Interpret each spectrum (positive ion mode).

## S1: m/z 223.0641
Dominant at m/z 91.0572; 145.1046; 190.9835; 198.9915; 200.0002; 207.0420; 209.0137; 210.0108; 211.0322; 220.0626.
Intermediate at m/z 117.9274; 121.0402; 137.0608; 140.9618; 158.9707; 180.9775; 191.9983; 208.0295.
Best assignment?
Ion formula probably C9H19S3+. A better scan would help confirm this. Much of the strong signal is not assigned to this ion. Retention time: 267 s.

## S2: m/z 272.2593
Dominant at m/z 254.2487 [C16H32NO+ loss of H2O].
Intermediate at m/z 86.0604 [C4H8NO+]; 100.0753 [C5H10NO+]; 256.2662.
Minor at m/z 80.9446; 84.9599; 88.0783; 102.0920 [C5H12NO+]; 106.0867 [C4H12NO2+]; 116.9973; 118.0899; 120.0787; 138.1263; 172.0702; 186.1006; 186.2241; 188.9158; 200.1962; 204.9430; 210.8526; 214.0831; 214.9096; 247.0543; 254.1018; 255.2518.
What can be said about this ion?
Likely formula C16H33NO2 ([M+H]+, ion C16H34NO2+). Retention time: 268 s.

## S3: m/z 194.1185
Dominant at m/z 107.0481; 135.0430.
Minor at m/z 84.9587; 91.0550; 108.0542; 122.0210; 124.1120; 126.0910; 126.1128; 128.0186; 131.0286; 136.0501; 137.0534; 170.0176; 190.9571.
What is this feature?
Composition C11H16NO2+; not identified further. A better scan would help confirm this. Retention time: 284 s.

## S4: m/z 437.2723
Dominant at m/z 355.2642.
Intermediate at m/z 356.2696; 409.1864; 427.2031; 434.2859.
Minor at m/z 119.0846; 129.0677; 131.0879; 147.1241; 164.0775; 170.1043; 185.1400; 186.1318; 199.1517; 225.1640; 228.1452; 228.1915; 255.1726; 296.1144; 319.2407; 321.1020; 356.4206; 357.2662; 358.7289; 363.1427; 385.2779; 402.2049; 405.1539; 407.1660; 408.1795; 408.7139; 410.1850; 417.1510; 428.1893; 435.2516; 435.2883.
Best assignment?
Ion formula probably C25H41O4S+. Retention time: 290 s.

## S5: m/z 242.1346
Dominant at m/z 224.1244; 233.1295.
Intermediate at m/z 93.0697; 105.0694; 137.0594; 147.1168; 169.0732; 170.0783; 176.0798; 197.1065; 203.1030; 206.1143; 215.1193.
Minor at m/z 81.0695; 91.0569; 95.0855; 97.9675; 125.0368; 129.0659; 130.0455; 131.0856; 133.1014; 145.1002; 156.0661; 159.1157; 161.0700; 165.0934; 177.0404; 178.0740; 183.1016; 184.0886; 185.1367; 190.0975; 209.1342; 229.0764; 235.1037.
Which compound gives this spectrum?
Neutral losses: H2O to 224.1244, 2 H2O to 206.1143. Retention time: 291 s.

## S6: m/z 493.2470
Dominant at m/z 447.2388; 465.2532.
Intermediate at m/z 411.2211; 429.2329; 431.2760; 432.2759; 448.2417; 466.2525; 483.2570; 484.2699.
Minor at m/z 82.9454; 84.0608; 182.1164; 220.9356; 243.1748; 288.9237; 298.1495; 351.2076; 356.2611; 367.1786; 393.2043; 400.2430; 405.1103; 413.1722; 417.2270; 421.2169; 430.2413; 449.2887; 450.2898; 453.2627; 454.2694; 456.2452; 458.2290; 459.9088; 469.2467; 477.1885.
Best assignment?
Ion formula probably C27H33N4O5+. A better scan would help confirm this. Much of the strong signal is not assigned to this ion. Retention time: 293 s.

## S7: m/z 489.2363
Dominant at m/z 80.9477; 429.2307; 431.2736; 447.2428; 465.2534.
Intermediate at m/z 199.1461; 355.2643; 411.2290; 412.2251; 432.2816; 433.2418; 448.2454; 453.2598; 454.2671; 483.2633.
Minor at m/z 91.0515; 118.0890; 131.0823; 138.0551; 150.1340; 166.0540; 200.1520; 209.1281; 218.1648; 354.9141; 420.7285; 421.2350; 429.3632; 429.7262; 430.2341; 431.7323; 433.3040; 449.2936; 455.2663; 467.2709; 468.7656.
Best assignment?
Neutral losses: HCl to 453.2598. Low-mass fragments fit 138.0551 C7H8NO2+. Retention time: 293 s.

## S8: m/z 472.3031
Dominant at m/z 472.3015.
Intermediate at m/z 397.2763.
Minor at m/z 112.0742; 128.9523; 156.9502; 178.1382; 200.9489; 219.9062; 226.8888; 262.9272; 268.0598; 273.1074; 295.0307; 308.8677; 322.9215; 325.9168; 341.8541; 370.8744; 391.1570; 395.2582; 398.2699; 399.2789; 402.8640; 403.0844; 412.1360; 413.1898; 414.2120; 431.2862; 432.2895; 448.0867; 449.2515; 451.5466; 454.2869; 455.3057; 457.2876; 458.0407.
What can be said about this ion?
Ion formula probably C26H43NNaO5+. Retention time: 301 s.

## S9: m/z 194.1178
Dominant at m/z 135.0438 [C8H7O2+ loss of C3H9N].
Intermediate at m/z 107.0498 [C7H7O+ loss of C4H9NO]; 194.1174 [precursor].
Minor at m/z 79.0560; 94.0520; 98.0581; 109.0755; 132.9303; 136.0116; 150.8924; 167.0550; 188.9253; 189.0396.
Which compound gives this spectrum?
Composition C11H16NO2+; not identified further. A better scan would help confirm this. Retention time: 322 s.

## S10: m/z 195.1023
Dominant at m/z 135.0441 [C8H7O2+ loss of C3H8O].
Intermediate at m/z 107.0486 [C7H7O+ loss of C4H8O2].
Minor at m/z 80.0489; 81.0355; 86.0959; 114.9734; 115.0843; 121.0240; 122.0905; 123.0829; 126.0441; 128.0736; 128.9523; 132.9262; 136.0449; 137.0399; 163.0602; 178.1056.
Identity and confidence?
Likely formula C11H14O3 ([M+H]+, ion C11H15O3+). A better scan would help confirm this. Retention time: 329 s.

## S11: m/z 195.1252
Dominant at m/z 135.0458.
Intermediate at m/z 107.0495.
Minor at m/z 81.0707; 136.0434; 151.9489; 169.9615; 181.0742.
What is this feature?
Unassigned. Retention time: 343 s.

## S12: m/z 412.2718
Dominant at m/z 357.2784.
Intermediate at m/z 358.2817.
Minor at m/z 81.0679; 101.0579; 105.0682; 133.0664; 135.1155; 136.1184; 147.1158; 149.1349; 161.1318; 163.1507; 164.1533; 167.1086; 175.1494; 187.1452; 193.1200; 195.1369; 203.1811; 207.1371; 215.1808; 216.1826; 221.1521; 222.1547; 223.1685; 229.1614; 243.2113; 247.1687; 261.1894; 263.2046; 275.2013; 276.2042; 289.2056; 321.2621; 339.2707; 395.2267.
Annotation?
Ion formula probably C22H38NO6+. A better scan would help confirm this. Much of the strong signal is not assigned to this ion. Retention time: 353 s.

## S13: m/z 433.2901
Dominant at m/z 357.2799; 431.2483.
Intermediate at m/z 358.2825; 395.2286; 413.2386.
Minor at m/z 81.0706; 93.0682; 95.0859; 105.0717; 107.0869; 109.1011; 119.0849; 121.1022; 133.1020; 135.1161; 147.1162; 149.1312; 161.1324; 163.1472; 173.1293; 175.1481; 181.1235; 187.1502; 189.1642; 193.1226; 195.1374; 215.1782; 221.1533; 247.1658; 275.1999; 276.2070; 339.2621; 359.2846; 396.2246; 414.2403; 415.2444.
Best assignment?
Ion formula probably C24H42NaO5+. This ion alone may not settle the call. Retention time: 355 s.

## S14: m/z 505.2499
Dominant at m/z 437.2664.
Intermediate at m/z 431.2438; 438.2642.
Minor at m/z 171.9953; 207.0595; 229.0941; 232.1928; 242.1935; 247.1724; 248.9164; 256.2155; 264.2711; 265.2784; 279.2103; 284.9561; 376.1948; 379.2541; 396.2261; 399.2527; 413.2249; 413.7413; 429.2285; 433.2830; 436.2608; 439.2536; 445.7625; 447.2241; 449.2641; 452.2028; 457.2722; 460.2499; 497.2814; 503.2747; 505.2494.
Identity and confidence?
Ion formula probably C25H37N4O5S+. A better scan would help confirm this. Much of the strong signal is not assigned to this ion. Retention time: 357 s.

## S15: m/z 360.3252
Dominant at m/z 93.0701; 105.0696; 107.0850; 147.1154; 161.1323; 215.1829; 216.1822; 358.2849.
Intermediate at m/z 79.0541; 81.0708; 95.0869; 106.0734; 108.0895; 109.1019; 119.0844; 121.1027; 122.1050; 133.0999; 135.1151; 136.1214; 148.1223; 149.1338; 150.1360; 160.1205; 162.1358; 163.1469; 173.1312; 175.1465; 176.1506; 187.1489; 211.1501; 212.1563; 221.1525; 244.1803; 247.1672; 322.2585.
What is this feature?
Ion formula probably C24H42NO+. A better scan would help confirm this. Much of the strong signal is not assigned to this ion. Retention time: 358 s.

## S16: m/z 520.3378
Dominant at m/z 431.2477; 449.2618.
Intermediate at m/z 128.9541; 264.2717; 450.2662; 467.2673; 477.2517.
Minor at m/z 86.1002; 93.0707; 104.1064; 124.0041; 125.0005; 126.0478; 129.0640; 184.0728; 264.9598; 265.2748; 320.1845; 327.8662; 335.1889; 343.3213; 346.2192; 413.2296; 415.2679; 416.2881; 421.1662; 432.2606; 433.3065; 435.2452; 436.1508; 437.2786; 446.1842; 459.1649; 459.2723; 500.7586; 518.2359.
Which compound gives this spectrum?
Composition C26H51NO7P+; not identified further. A better scan would help confirm this. Much of the strong signal is not assigned to this ion. Retention time: 359 s.

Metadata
MS platform: maXis
Preparation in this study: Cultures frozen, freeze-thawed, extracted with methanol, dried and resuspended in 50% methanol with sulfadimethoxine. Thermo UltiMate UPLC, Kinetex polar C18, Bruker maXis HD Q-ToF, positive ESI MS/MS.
Time: 72 h anaerobic incubation
Run type: medium control
Medium: fecal culture medium with bile salts
Strain: Prevotella disiens DNF00882
Method: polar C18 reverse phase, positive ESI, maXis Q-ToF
Extract: methanol
Title: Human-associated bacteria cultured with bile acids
